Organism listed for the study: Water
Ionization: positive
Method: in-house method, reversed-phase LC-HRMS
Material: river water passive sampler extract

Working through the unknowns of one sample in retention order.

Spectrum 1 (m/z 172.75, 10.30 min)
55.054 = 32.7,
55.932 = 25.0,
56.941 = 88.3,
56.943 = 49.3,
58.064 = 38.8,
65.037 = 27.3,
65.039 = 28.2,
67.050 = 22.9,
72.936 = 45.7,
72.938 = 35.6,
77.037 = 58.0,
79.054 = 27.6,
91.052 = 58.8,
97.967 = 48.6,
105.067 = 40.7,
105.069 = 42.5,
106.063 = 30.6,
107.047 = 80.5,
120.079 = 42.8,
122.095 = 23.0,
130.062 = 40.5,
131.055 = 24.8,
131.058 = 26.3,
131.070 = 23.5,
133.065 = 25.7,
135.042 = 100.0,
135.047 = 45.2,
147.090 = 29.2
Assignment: No annotation.

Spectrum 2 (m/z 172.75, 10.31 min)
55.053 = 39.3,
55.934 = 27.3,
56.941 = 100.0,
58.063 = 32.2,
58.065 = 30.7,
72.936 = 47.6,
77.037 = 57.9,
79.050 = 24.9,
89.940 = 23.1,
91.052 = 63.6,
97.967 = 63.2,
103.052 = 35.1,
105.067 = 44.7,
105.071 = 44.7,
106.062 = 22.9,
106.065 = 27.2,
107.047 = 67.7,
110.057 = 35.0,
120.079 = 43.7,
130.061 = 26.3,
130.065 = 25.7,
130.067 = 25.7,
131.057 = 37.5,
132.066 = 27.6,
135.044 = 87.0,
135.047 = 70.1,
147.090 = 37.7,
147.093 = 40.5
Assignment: No annotation.

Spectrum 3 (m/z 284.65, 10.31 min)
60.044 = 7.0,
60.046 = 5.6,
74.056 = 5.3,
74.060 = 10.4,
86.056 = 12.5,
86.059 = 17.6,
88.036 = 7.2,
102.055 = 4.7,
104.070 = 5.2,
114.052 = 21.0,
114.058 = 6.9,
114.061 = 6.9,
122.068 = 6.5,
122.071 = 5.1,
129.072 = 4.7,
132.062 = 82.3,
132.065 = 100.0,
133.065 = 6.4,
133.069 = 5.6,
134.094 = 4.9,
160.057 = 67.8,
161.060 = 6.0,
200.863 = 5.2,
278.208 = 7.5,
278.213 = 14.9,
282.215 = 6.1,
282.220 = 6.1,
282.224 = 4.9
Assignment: Fragments with one fitting formula: 74.060 C3H8NO+.

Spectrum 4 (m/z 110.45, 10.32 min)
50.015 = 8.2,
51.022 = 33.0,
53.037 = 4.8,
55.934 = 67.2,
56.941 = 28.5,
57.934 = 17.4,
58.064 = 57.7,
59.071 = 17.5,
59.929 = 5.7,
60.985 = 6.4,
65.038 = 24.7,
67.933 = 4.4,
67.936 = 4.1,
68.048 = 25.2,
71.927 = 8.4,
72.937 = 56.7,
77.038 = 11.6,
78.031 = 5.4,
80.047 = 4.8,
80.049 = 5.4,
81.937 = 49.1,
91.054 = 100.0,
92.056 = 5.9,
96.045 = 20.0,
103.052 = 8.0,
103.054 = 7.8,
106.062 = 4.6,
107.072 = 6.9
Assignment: No confident match or formula.

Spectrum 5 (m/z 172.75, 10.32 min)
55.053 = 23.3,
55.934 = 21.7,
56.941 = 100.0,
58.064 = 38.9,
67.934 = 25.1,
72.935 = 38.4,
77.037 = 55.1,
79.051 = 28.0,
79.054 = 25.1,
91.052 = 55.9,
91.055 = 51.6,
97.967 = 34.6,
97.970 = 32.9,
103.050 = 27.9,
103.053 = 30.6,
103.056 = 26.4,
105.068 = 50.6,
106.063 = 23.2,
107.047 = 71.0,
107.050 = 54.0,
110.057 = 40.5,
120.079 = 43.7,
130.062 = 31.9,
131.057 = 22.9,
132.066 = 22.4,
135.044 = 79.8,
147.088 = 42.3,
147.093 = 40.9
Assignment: No annotation.

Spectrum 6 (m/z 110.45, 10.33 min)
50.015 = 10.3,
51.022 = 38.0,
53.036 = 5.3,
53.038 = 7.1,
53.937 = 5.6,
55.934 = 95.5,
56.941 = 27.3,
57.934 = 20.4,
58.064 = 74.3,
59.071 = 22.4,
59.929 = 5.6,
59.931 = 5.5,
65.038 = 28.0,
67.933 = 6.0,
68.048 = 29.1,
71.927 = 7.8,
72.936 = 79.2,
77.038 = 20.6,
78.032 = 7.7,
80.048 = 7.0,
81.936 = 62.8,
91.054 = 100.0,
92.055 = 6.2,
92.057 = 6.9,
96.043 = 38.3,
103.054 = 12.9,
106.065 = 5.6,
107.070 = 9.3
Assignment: Not annotated.

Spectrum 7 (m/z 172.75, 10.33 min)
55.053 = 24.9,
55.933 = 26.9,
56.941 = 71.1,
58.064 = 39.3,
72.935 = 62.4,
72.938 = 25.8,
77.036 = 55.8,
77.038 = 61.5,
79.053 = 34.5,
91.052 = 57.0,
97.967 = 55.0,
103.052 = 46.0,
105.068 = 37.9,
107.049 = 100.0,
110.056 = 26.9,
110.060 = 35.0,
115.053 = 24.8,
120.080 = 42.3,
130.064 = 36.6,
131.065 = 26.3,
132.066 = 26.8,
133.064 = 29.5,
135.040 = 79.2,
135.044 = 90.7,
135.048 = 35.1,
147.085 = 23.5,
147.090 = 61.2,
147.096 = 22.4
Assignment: Unassigned.

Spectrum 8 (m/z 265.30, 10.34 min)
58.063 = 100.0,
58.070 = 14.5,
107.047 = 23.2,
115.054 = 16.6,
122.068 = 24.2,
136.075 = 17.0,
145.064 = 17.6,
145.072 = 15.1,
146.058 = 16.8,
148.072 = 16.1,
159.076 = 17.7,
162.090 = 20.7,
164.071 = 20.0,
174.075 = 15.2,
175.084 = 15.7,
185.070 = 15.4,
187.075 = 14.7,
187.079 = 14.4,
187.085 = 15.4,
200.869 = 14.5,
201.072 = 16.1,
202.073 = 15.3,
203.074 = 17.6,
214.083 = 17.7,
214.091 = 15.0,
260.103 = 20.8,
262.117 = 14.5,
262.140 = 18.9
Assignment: Unknown.

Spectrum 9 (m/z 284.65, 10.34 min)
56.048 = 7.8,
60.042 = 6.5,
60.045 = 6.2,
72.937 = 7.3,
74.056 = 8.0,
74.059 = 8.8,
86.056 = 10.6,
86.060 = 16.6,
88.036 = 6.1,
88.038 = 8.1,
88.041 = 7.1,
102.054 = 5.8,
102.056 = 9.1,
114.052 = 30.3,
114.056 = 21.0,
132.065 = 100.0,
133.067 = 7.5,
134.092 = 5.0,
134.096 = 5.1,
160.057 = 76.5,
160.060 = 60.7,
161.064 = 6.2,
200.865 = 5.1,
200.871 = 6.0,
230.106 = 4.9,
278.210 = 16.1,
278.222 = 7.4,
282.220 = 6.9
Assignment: No confident match or formula.

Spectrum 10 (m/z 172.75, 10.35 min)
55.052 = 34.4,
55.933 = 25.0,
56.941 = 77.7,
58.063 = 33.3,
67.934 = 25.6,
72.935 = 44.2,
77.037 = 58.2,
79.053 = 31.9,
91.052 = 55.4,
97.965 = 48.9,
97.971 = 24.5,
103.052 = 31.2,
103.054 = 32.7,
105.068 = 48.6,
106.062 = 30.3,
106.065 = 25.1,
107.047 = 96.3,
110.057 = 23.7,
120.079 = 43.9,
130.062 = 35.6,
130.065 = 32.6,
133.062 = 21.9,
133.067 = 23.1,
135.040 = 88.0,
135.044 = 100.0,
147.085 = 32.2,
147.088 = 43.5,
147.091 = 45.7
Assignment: Not annotated.

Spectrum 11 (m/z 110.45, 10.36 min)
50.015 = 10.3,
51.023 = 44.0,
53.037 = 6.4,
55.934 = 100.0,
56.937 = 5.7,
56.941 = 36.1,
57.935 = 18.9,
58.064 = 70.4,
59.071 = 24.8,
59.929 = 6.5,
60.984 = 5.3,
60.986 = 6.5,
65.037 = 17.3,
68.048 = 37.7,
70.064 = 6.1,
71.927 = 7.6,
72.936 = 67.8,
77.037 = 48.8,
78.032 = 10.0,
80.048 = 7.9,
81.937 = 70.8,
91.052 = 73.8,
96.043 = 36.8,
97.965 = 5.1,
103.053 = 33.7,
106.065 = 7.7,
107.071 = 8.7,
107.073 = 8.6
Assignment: No annotation.

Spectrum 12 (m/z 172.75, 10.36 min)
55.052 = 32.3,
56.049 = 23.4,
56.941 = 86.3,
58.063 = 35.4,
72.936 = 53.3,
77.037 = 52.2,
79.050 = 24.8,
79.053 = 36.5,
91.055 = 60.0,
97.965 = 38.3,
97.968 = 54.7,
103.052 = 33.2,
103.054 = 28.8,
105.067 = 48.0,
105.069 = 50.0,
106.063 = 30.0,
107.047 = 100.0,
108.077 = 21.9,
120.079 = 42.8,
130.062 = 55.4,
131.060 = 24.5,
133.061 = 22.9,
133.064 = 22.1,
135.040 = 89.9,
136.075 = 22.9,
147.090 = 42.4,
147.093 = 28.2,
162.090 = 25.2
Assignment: No annotation.

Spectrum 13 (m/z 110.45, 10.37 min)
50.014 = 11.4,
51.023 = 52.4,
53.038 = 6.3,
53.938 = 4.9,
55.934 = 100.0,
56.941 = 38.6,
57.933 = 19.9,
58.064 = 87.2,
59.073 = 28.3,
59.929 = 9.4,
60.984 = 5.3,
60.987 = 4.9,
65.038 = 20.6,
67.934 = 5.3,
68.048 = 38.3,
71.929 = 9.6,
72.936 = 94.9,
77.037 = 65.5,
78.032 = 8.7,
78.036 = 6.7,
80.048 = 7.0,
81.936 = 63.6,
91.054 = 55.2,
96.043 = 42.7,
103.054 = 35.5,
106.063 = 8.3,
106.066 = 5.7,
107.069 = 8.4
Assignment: No annotation.

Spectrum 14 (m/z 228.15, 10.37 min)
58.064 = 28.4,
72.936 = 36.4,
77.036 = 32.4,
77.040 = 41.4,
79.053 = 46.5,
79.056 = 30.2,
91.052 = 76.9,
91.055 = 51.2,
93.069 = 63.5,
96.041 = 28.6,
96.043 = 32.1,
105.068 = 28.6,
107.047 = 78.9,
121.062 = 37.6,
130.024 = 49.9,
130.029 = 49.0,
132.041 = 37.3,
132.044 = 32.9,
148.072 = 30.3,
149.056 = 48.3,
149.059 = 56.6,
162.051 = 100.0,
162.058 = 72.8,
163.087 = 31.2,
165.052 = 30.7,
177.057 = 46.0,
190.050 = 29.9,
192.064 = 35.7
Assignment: Unknown.

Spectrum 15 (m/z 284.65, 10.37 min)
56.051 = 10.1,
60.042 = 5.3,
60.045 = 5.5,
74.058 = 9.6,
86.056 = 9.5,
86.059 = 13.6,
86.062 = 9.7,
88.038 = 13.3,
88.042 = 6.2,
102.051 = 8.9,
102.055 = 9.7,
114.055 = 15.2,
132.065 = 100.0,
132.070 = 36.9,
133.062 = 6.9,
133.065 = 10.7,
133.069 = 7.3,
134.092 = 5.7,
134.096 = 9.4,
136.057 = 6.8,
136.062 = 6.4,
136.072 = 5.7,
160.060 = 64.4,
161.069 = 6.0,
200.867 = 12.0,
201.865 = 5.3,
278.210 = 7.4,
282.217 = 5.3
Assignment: No annotation.

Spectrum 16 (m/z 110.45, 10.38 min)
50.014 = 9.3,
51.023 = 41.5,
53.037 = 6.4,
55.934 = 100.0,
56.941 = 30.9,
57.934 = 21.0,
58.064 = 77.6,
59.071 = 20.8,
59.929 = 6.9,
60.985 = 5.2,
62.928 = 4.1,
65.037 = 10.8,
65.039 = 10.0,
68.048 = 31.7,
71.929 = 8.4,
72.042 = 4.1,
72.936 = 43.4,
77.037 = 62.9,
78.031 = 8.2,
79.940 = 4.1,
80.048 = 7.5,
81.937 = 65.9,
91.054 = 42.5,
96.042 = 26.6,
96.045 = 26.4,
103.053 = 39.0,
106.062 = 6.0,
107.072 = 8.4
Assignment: Unknown.

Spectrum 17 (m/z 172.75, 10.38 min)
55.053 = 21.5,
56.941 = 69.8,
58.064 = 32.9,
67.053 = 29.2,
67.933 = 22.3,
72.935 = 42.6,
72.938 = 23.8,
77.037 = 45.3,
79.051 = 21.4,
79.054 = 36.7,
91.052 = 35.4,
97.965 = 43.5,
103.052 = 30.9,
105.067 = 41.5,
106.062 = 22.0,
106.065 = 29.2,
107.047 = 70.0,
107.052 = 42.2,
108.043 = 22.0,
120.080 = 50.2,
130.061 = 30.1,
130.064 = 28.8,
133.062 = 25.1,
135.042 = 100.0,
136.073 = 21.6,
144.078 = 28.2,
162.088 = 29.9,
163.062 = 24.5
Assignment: No confident match or formula.

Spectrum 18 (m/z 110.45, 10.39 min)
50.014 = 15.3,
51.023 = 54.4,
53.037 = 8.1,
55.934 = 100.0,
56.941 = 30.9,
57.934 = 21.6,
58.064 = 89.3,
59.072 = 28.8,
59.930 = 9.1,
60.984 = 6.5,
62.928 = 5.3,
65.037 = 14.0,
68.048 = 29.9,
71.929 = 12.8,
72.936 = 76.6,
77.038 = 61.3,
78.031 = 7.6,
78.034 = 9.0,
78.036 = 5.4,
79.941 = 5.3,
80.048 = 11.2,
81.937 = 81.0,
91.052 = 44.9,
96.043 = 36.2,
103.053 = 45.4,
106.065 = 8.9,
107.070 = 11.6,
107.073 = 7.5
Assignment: Unknown.

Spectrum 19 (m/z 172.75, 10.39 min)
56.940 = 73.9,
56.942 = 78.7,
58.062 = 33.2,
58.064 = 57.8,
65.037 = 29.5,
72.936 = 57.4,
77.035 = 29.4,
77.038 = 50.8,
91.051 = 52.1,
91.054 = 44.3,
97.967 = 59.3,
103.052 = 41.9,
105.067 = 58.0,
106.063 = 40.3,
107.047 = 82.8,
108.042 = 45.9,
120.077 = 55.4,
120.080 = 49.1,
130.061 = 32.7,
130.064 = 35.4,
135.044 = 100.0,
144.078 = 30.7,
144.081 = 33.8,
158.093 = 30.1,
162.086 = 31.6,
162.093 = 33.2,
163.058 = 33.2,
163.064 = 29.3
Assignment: Unassigned.
